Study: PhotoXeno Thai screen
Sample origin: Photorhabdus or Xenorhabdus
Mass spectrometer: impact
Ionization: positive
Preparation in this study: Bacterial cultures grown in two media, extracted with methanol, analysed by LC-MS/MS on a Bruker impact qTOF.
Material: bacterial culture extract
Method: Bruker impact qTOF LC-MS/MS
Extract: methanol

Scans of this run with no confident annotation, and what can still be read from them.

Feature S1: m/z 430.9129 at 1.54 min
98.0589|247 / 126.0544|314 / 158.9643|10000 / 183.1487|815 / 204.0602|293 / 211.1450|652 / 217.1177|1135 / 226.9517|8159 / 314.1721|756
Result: Probably not a sample metabolite as such: salt cluster ion, C6O6F9Na4+.

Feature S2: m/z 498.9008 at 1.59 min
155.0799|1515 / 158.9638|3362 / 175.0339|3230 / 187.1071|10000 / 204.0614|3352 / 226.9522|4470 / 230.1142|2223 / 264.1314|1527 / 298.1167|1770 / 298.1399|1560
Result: Unassigned.

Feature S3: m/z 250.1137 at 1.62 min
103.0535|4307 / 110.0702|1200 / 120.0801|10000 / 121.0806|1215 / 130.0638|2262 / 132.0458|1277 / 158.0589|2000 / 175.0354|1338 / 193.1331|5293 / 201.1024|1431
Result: Unassigned.

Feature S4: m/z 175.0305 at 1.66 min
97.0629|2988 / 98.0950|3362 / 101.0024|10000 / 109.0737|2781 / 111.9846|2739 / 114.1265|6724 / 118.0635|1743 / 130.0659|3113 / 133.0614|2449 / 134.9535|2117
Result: No annotation.

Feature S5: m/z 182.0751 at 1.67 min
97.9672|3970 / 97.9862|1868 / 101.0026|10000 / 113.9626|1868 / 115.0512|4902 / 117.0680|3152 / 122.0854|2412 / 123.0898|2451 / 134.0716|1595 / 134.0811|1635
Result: Precursor loses CH4S to 134.0716.

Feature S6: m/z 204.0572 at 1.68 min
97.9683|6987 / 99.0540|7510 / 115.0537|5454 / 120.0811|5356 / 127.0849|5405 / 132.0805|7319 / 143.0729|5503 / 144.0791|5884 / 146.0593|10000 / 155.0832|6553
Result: Unassigned.

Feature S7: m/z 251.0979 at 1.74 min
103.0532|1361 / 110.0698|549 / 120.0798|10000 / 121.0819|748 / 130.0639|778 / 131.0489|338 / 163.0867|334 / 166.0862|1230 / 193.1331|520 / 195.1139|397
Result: Ion formula probably C10H16N2NaO4+. This ion alone may not settle the call.

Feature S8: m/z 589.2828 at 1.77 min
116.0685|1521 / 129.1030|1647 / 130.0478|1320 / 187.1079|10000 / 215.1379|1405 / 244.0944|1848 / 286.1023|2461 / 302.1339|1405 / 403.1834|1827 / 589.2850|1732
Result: Likely formula C24H40N6O11 ([M+H]+, ion C24H41N6O11+). A better scan would help confirm this.

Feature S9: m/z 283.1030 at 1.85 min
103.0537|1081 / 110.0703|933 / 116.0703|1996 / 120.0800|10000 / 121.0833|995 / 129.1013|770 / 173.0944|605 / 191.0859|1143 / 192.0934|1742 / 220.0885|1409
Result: [M+Na]+ of C14H16N2O3; probably cyclo(tyrosyl-prolyl), O=C1NC(Cc2ccc(O)cc2)C(=O)N2CCCC12 or a near isomer. This ion alone may not settle the call.

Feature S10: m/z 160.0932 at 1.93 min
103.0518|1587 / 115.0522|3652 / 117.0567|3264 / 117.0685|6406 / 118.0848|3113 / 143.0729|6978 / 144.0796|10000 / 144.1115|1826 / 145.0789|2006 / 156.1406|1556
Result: Small ions: 118.0848 C5H12NO2+.

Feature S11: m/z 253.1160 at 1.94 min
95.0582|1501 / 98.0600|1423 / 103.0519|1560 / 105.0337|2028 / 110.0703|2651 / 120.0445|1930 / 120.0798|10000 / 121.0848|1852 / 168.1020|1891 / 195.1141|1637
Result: Tentatively Ser-phe, NC(CO)C(=O)NC(Cc1ccccc1)C(=O)O or a related isomer (C12H16N2O4, [M+H]+). Likely class: Carboxylic acids and derivatives. A better scan would help confirm this.
Chance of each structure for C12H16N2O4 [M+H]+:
- 62% Ser-phe, NC(CO)C(=O)NC(Cc1ccccc1)C(=O)O
- 38% not listed

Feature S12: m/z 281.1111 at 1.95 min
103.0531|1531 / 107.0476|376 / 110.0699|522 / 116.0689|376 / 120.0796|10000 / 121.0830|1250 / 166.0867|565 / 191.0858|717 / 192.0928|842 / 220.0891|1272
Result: Likely formula C13H16N2O5 ([M+H]+, ion C13H17N2O5+). A better scan would help confirm this.
Chance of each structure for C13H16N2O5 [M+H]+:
- 48% beta-aspartyl-phenylalanine, NC(CC(=O)NC(Cc1ccccc1)C(=O)O)C(=O)O
- 5% Asp-Phe, NC(CC(=O)O)C(=O)NC(Cc1ccccc1)C(=O)O
- 47% not listed

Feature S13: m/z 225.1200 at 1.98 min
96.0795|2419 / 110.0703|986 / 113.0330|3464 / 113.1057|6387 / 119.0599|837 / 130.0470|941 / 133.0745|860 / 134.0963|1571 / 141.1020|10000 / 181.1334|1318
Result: Precursor loses C5H7NO3 to 96.0795. Ion formula probably C11H17N2O3+. A better scan would help confirm this.

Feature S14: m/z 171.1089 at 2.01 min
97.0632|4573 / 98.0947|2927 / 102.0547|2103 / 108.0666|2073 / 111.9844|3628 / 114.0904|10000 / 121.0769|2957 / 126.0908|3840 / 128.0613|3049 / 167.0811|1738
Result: Not annotated.

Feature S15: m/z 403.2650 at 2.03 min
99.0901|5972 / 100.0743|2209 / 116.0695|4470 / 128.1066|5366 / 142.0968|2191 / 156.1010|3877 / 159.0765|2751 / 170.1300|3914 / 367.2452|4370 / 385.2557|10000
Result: Precursor loses H2O to 385.2557, 2 H2O to 367.2452. Ion formula probably C17H35N6O5+. This ion alone may not settle the call.

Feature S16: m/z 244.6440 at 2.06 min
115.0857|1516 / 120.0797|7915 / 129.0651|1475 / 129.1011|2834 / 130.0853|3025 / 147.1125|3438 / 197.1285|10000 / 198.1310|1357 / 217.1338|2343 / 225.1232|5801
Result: Unknown.

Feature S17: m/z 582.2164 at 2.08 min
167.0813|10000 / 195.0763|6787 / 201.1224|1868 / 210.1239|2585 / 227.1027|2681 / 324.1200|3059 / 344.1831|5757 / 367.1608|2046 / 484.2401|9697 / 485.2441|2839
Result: Precursor loses H3PO4 to 484.2401. Likely formula C21H36N5O12P ([M+H]+, ion C21H37N5O12P+).

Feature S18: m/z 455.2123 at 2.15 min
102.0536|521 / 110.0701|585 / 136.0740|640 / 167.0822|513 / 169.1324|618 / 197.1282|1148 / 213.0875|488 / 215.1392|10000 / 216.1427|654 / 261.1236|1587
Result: Likely formula C20H30N4O8 ([M+H]+, ion C20H31N4O8+).
Chance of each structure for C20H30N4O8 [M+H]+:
- 13% CC(C)C(NC(=O)C1CCCN1C(=O)C(CCC(=O)O)NC(=O)C1CCC(=O)N1)C(=O)O (in silico)
- 87% not listed

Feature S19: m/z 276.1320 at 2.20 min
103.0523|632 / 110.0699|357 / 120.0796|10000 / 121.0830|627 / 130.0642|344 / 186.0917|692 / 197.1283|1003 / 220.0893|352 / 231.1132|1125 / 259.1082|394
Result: Precursor loses CH3NO to 231.1132. Tentatively Cyclo(S-Phe-S-Gln), NC(=O)CCC1NC(=O)C(Cc2ccccc2)NC1=O or a related isomer (C14H17N3O3, [M+H]+). Likely class: Carboxylic acids and derivatives. A better scan would help confirm this.
Chance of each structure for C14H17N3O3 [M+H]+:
- 62% Cyclo(S-Phe-S-Gln), NC(=O)CCC1NC(=O)C(Cc2ccccc2)NC1=O
- 38% not listed

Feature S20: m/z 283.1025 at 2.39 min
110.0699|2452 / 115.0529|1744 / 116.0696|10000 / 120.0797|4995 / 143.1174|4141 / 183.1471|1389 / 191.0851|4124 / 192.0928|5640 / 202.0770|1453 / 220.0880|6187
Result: The ion is C14H16N2NaO3+. This ion alone may not settle the call.

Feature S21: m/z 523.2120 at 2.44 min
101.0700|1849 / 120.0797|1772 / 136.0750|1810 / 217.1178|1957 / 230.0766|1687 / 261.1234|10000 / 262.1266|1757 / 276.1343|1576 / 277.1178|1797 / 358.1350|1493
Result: Likely formula C22H30N6O9 ([M+H]+, ion C22H31N6O9+).
Chance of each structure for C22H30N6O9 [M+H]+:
- 15% NC(=O)CCC(NC(=O)C(CC(=O)O)NC(=O)C(N)CC(N)=O)C(=O)NC(Cc1ccccc1)C(=O)O (in silico)
- 85% not listed

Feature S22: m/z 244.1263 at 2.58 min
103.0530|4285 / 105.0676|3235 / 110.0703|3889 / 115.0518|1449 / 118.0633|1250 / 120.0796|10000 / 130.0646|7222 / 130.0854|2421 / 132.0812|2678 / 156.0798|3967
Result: Candidate ion formulas, none certain: C10H18N3O4+ (score 0.49, explains 76%).

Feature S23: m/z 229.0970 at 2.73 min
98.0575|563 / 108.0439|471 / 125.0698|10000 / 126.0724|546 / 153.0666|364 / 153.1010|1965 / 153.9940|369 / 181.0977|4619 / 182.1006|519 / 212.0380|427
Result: Tentatively cyclo(methionylpropyl), CSCCC1NC(=O)C2CCCN2C1=O or a related isomer (C10H16N2O2S, [M+H]+).
Chance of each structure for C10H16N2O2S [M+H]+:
- 55% cyclo(methionylpropyl), CSCCC1NC(=O)C2CCCN2C1=O
- 45% not listed

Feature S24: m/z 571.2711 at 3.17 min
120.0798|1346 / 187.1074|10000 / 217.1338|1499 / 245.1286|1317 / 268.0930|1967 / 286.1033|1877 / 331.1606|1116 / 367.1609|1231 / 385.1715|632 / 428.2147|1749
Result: Ion formula probably C24H39N6O10+. A better scan would help confirm this.

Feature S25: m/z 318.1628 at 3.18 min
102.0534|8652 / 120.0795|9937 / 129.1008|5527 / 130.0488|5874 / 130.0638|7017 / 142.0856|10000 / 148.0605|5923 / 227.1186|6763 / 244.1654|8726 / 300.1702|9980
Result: Precursor loses C2H2O3 to 244.1654. Ion formula probably C13H24N3O6+.

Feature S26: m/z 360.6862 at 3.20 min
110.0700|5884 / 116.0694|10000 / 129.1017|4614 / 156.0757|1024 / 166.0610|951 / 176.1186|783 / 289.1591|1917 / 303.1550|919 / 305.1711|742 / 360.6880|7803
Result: Small ions: 116.0694 C5H10NO2+.

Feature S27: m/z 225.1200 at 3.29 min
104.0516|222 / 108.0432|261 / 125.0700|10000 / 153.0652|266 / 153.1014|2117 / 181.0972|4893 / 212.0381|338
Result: The ion is C11H17N2O3+. A better scan would help confirm this.

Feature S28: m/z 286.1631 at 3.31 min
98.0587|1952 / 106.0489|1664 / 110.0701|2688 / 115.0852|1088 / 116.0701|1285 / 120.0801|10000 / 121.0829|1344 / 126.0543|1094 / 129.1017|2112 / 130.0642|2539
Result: Small ions: 116.0701 C5H10NO2+, 115.0852 C5H11N2O+, 106.0489 C3H8NO3+.

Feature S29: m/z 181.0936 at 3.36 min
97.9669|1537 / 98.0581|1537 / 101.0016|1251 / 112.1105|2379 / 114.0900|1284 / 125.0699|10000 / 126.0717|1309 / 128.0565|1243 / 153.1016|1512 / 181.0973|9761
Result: Ion formula probably C9H13N2O2+. A better scan would help confirm this.

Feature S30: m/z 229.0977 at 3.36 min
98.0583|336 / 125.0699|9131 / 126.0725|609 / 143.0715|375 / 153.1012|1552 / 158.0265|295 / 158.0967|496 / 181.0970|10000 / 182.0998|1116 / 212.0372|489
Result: Tentatively cyclo(methionylpropyl), CSCCC1NC(=O)C2CCCN2C1=O or a related isomer (C10H16N2O2S, [M+H]+).
Chance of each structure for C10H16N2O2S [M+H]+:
- 58% cyclo(methionylpropyl), CSCCC1NC(=O)C2CCCN2C1=O
- 42% not listed

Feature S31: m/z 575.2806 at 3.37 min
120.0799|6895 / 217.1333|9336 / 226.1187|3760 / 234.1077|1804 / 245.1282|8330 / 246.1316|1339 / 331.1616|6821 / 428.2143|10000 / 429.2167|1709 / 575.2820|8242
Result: [M+H]+ of C27H38N6O8; probably NC(=O)CCC(NC(=O)C1CCCN1C(=O)C1CCCN1C(=O)C(N)Cc1ccccc1)C(=O)NC(CO)C(=O)O or a near isomer.
Chance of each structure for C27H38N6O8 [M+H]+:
- 76% NC(=O)CCC(NC(=O)C1CCCN1C(=O)C1CCCN1C(=O)C(N)Cc1ccccc1)C(=O)NC(CO)C(=O)O
- 24% not listed

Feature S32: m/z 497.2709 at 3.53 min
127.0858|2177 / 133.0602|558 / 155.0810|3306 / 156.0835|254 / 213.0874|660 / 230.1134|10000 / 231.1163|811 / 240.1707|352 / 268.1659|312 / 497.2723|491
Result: Tentatively CCC(C)C(NC(=O)C1CCCN1C(=O)CN)C(=O)N1CCCC1C(=O)NC(CC(N)=O)C(=O)O or a related isomer (C22H36N6O7, [M+H]+).
Chance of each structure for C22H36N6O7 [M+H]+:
- 30% CCC(C)C(NC(=O)C1CCCN1C(=O)CN)C(=O)N1CCCC1C(=O)NC(CC(N)=O)C(=O)O
- 10% CC(C)CC(NC(=O)C1CCCN1C(=O)CN)C(=O)N1CCCC1C(=O)NC(CC(N)=O)C(=O)O (in silico)
- 60% not listed

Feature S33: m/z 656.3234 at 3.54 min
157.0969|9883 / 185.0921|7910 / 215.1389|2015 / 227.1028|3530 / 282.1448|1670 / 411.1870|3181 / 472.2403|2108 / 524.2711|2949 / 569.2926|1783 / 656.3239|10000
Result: Tentatively CCC(C)C(NC(=O)C(CCC(=O)O)NC(=O)C1CCCN1C(=O)C1CCCN1C(=O)C(N)CO)C(=O)NC(CC(N)=O)C(=O)O or a related isomer (C28H45N7O11, [M+H]+).
Chance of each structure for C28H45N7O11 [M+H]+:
- 28% CCC(C)C(NC(=O)C(CCC(=O)O)NC(=O)C1CCCN1C(=O)C1CCCN1C(=O)C(N)CO)C(=O)NC(CC(N)=O)C(=O)O
- 72% not listed

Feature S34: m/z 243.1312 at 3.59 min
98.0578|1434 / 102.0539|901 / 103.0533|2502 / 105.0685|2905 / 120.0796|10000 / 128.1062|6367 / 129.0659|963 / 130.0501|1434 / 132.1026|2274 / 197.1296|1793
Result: Likely formula C11H18N2O4 ([M+H]+, ion C11H19N2O4+). A better scan would help confirm this.
Chance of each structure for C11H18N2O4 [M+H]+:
- 10% Pyroglutamylleucine, CC(C)CC(NC(=O)C1CCC(=O)N1)C(=O)O
- 4% CC(C)CC1NC(=O)C(CCC(=O)O)NC1=O
- 86% not listed
